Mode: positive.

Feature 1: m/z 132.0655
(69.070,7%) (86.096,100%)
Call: Ion formula C5H10NO3+; adduct and structure open. A better scan would help confirm this. Much of the strong signal is not assigned to this ion. The spectrum may be mixed. Observed at 688 s. CE 40.

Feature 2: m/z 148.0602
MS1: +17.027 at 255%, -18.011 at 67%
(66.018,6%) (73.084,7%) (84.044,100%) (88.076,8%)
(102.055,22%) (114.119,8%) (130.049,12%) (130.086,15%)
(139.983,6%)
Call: Likely glutamic acid, NC(CCC(=O)O)C(=O)O or a close isomer (C5H9NO4, [M+H]+). Class: Carboxylic acids and derivatives. Estimated probability 0.72. Observed at 689 s. CE 40.
Assigned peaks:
- 130.049 = C5H8NO3+ loss of H2O
- 102.055 = C4H8NO2+ loss of CH2O2
- 84.044 = C4H6NO+ loss of CH2O2 + H2O
Ranked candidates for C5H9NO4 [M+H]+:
- glutamic acid, NC(CCC(=O)O)C(=O)O, p=0.45
- not listed, p=0.55

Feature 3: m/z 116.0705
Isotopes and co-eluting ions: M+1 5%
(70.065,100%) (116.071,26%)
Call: C5H9NO2, seen as [M+H]+; assigned to Proline, O=C(O)C1CCCN1. Class: Carboxylic acids and derivatives. A better scan would help confirm this. Estimated probability 0.90. Observed at 666 s. CE 40.
Assigned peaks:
- 116.071 = C5H10NO2+ precursor
- 70.065 = C4H8N+ pyrrolinium (proline/pyrrolidine immonium)
Ranked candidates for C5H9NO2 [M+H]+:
- Proline, O=C(O)C1CCCN1, p=0.90
- not listed, p=0.10

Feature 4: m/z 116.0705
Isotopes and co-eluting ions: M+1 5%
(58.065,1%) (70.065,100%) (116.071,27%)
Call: Likely Proline, O=C(O)C1CCCN1 or a close isomer (C5H9NO2, [M+H]+). Class: Carboxylic acids and derivatives. Estimated probability 0.84. Observed at 678 s. CE 40.
Assigned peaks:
- 116.071 = C5H10NO2+ precursor
- 70.065 = C4H8N+ loss of CH2O2
Ranked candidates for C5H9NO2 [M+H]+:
- Proline, O=C(O)C1CCCN1, p=0.49
- not listed, p=0.51

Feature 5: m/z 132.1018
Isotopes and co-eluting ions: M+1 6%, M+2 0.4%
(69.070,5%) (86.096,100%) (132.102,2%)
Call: [M+H]+ of C6H13NO2; a weak lead is Isoleucine, CCC(C)C(N)C(=O)O or something close to it. Class: Carboxylic acids and derivatives. Estimated probability 0.53. Observed at 683 s. CE 40.
Assigned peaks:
- 132.102 = C6H14NO2+ precursor
- 86.096 = C5H12N+ loss of CH2O2
- 69.070 = C5H9+ loss of CH5NO2
Ranked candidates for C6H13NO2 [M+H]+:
- Isoleucine, CCC(C)C(N)C(=O)O, p=0.26
- Leucine, CC(C)CC(N)C(=O)O, p=0.09
- Norleucine, CCCCC(N)C(=O)O, p=0.03
- not listed, p=0.62

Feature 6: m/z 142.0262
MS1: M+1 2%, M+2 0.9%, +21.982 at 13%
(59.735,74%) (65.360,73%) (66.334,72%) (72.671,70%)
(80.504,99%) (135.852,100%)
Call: Best ion formula, uncertain: C2H9NO4P+. A better scan would help confirm this. Much of the strong signal is not assigned to this ion. Observed at 674 s. CE 40.

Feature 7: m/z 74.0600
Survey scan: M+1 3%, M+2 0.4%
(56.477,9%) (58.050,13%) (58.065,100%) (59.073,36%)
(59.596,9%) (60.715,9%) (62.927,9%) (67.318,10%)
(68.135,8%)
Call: Ion formula C3H8NO+; adduct and structure open. Observed at 681 s. CE 40.

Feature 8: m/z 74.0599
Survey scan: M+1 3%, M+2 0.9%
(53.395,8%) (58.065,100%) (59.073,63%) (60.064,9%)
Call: Ion formula C3H8NO+; adduct and structure open. Observed at 669 s. CE 40.

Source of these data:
Sample origin: Mus musculus
MS platform: Thermo Q Exactive Orbitrap
Material: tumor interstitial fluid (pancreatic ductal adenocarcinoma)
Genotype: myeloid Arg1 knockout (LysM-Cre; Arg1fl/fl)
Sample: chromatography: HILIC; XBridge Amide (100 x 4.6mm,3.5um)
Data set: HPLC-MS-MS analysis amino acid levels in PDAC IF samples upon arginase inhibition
